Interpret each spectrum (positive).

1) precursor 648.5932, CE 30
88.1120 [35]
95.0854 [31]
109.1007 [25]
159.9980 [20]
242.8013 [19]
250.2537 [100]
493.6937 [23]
Best ion formula, uncertain: C41H78NO4+. A better scan would help confirm this. The spectrum may be mixed. Elutes at 18.0 min.

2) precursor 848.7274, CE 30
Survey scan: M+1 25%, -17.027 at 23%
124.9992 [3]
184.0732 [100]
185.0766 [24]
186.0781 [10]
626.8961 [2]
Best ion formula, uncertain: C48H100N2O7P+. What was isolated is the M+1 isotope of that ion. Elutes at 18.0 min.

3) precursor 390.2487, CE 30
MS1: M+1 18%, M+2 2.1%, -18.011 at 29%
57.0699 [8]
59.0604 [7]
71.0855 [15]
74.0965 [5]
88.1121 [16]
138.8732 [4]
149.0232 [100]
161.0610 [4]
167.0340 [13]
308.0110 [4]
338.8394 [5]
Small ions: 88.1121 C5H14N+, 74.0965 C4H12N+, 71.0855 C5H11+, 59.0604 C2H7N2+, 57.0699 C4H9+. Elutes at 18.0 min.

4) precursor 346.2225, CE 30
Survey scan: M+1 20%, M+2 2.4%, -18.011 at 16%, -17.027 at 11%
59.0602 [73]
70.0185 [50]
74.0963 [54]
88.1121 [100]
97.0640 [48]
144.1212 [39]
Composition C17H32NO6+; not identified further. A better scan would help confirm this. Elutes at 18.0 min.
Assigned peaks: 97.0640: C6H9O+ | 88.1121: C5H14N+ | 74.0963: C4H12N+

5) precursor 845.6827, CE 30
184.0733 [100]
Lipid PC 40:1 (C48H94NO8P, [M+H]+); chains and positions are not fixed. What was isolated is the M+1 isotope of that ion. The spectrum may be mixed. Elutes at 18.0 min.

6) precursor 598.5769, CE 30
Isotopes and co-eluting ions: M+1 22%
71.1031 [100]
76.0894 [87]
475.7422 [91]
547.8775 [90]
Best ion formula, uncertain: C37H76NO4+. A better scan would help confirm this. Much of the strong signal is not assigned to this ion. Elutes at 18.0 min.

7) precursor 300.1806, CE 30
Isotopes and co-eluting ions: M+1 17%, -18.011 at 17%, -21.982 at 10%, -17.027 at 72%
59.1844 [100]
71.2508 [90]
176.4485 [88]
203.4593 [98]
Best ion formula, uncertain: C15H26NO5+. A better scan would help confirm this. Much of the strong signal is not assigned to this ion. Elutes at 18.0 min.

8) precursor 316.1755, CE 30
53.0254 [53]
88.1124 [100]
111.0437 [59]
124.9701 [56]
Best ion formula, uncertain: C15H26NO6+. Another ion of the same compound would help confirm this. The spectrum may be mixed. Elutes at 18.0 min.
Assigned peaks: 111.0437: C6H7O2+ | 88.1124: C5H14N+

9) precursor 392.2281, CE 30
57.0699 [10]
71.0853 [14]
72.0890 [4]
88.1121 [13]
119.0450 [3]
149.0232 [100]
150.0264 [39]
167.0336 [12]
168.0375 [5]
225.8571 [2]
Best ion formula, uncertain: C18H34NO8+. Another ion of the same compound would help confirm this. The spectrum may be mixed. Elutes at 18.0 min.
Assigned peaks: 167.0336: C8H7O4+ | 149.0232: C8H5O3+ | 88.1121: C5H14N+ | 71.0853: C5H11+ | 57.0699: C4H9+

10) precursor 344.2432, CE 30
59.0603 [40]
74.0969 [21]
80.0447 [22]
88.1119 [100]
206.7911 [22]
Best ion formula, uncertain: C18H34NO5+. The spectrum may be mixed. Elutes at 18.0 min.
Assigned peaks: 88.1119: C5H14N+ | 74.0969: C4H12N+

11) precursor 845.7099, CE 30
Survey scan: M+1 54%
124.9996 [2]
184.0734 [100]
Best ion formula, uncertain: C48H98N2O7P+. Elutes at 18.0 min.
Assigned peaks: 184.0734: C5H15NO4P+

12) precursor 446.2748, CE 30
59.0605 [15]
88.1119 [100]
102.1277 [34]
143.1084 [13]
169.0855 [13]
Small ions: 102.1277 C6H16N+, 88.1119 C5H14N+, 59.0605 C2H7N2+. The spectrum may be mixed. Elutes at 18.0 min.

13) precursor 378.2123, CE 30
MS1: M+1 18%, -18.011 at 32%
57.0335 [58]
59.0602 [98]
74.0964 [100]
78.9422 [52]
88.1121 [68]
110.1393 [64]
Composition C17H32NO8+; not identified further. A better scan would help confirm this. Elutes at 18.0 min.
Assigned peaks: 57.0335: C3H5O+

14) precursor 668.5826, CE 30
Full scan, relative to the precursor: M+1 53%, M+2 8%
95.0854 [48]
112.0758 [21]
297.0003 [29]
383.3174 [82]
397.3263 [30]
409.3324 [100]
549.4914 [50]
Composition C40H78NO6+; not identified further. Elutes at 18.0 min.

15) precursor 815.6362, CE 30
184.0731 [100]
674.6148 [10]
Composition C46H89NO8P+; not identified further. Likely class: Glycerophospholipids. What was isolated is the M+1 isotope of that ion. The spectrum may be mixed. Elutes at 18.0 min.

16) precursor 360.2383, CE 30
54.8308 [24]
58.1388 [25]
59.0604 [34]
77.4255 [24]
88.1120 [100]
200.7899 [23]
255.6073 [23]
Best ion formula, uncertain: C18H34NO6+. A better scan would help confirm this. Much of the strong signal is not assigned to this ion. The spectrum may be mixed. Elutes at 18.0 min.

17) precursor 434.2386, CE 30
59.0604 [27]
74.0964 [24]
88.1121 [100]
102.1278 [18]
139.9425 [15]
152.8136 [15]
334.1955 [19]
Small ions: 102.1278 C6H16N+, 88.1121 C5H14N+, 74.0964 C4H12N+, 59.0604 C2H7N2+. The spectrum may be mixed. Elutes at 18.0 min.

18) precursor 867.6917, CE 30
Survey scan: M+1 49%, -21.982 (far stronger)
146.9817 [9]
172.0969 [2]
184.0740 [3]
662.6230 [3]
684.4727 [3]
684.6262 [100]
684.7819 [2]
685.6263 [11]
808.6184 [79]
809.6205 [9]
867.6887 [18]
Probably SM 43:1;O3, C48H97N2O7P, as [M+Na]+. Elutes at 18.0 min.
Assigned peaks: 867.6887: C48H97N2NaO7P+ (precursor) | 808.6184: C45H88NNaO7P+ (C3H9N lost) | 146.9817: C2H5NaO4P+

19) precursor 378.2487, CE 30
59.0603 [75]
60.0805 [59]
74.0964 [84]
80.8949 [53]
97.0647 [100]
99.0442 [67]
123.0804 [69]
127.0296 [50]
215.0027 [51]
Best ion formula, uncertain: C18H36NO7+. A better scan would help confirm this. The spectrum may be mixed. Elutes at 18.0 min.
Assigned peaks: 123.0804: C8H11O+ | 99.0442: C5H7O2+ | 97.0647: C6H9O+ | 74.0964: C4H12N+ | 60.0805: C3H10N+

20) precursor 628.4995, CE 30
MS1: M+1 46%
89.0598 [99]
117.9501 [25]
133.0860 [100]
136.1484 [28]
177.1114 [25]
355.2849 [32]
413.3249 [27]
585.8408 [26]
Best ion formula, uncertain: C32H70NO10+. A better scan would help confirm this. Elutes at 18.0 min.
Chance of each structure for C32H66O10 [M+NH4]+: CCCCCCCCCCCCCCOCCOCCOCCOCCOCCOCCOCCOCCOCCO: 19% | CCCCCCCCOCCOCCOCCOCCOCCOCCOCCOCCOCCOCCCCCC: 5% | CCCCCCCOCCOCCOCCOCCOCCOCCOCCOCCOCCOCCCCCCC: 5% | none of these: 71%
Assigned peaks: 177.1114: C8H17O4+ | 133.0860: C6H13O3+ | 89.0598: C4H9O2+

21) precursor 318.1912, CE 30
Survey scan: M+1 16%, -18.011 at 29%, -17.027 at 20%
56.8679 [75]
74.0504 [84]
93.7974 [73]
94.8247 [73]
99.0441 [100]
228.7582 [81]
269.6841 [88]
Composition C15H28NO6+; not identified further. A better scan would help confirm this. Much of the strong signal is not assigned to this ion. Elutes at 18.0 min.

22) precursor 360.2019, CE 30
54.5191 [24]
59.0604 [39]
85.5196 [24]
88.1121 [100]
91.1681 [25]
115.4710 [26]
Best ion formula, uncertain: C17H30NO7+. Another ion of the same compound would help confirm this. Much of the strong signal is not assigned to this ion. The spectrum may be mixed. Elutes at 18.0 min.

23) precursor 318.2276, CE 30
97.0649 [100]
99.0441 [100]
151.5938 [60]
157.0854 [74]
Best ion formula, uncertain: C16H32NO5+. The spectrum may be mixed. Elutes at 18.0 min.
Assigned peaks: 157.0854: C8H13O3+ | 99.0441: C5H7O2+ | 97.0649: C6H9O+

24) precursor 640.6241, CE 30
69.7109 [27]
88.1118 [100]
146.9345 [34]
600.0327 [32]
Best ion formula, uncertain: C40H82NO4+. The spectrum may be mixed. Elutes at 18.0 min.

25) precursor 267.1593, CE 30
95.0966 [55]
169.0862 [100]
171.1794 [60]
Composition C15H23O4+; not identified further. A better scan would help confirm this. The spectrum may be mixed. Elutes at 18.0 min.

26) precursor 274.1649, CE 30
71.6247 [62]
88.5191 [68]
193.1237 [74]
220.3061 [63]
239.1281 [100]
Composition C13H24NO5+; not identified further. A better scan would help confirm this. The spectrum may be mixed. Elutes at 18.0 min.

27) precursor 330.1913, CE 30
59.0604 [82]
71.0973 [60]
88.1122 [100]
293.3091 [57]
Best ion formula, uncertain: C16H28NO6+. A better scan would help confirm this. Much of the strong signal is not assigned to this ion. The spectrum may be mixed. Elutes at 18.0 min.

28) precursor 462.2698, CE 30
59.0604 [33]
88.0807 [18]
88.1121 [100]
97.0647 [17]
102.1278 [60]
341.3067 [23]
Small ions: 102.1278 C6H16N+, 97.0647 C6H9O+, 88.1121 C5H14N+, 59.0604 C2H7N2+. The spectrum may be mixed. Elutes at 18.0 min.

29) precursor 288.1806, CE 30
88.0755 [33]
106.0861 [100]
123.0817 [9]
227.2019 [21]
Best ion formula, uncertain: C14H26NO5+. A better scan would help confirm this. The spectrum may be mixed. Elutes at 18.0 min.
Assigned peaks: 106.0861: C4H12NO2+ | 88.0755: C4H10NO+

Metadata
MS platform: Thermo Orbitrap ID-X Tribrid
Method: positive mode lipidomics, C18
Run type: pooled QC
Sample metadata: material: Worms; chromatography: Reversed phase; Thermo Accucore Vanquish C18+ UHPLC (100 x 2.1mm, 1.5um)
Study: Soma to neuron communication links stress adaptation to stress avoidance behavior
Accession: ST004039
